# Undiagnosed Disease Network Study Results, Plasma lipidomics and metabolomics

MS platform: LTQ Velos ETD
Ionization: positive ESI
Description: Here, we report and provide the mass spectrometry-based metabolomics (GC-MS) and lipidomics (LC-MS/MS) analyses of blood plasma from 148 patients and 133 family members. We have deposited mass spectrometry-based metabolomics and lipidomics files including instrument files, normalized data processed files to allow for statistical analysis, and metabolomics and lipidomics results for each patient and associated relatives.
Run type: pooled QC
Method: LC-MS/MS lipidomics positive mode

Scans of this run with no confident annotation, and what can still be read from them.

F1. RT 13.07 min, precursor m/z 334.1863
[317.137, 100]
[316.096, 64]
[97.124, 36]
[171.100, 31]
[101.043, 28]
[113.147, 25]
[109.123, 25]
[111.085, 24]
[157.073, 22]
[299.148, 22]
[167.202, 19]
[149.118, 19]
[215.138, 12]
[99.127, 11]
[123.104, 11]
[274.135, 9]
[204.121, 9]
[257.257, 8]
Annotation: Neutral losses: H2O + NH3 to 299.148. Low-mass fragments fit 149.118 C7H17O3+. No confident formula. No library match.

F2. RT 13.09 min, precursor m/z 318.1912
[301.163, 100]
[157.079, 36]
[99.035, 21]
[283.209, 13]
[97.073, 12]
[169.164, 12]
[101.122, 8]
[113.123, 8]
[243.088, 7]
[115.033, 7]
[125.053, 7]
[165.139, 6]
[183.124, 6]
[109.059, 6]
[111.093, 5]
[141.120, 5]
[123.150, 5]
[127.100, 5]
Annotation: Best ion formula, uncertain: C15H28NO6+. A better scan would help confirm this.

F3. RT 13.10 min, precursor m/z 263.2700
[132.138, 100] = C7H18NO+
[104.992, 10]
[245.154, 5]
[245.226, 3]
[245.117, 3]
[217.159, 2]
[245.190, 2]
[146.154, 2]
Annotation: Best ion formula, uncertain: C14H35N2O2+. (p = 0.74)

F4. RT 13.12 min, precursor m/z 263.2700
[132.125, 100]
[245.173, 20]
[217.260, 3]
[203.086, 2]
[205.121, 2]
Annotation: Best ion formula, uncertain: C14H35N2O2+. A better scan would help confirm this.

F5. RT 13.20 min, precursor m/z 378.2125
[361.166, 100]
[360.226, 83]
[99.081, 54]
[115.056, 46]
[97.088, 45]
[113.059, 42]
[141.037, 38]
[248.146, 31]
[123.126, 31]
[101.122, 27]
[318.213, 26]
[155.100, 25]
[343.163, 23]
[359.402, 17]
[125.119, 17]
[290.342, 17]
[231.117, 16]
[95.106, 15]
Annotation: Best ion formula, uncertain: C17H32NO8+. A better scan would help confirm this.

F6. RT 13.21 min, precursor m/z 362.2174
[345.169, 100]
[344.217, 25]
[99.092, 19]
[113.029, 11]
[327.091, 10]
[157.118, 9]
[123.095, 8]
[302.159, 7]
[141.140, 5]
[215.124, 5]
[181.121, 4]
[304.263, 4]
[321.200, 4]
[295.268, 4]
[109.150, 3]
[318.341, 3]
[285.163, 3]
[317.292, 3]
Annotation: The ion is C17H32NO7+. A better scan would help confirm this.

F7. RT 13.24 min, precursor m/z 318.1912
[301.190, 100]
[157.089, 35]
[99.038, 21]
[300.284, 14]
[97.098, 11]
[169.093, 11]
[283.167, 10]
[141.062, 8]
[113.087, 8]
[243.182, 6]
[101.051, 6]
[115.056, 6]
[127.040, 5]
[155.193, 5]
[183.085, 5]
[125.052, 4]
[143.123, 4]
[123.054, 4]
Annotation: The ion is C15H28NO6+. A better scan would help confirm this.

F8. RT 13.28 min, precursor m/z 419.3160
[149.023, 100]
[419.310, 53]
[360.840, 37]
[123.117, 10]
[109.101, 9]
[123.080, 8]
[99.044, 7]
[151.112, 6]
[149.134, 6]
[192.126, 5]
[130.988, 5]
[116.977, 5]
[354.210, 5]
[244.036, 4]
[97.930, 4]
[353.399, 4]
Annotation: Low-mass fragments fit 123.117 C9H15+, 123.080 C8H11O+, 109.101 C8H13+. No confident formula. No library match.
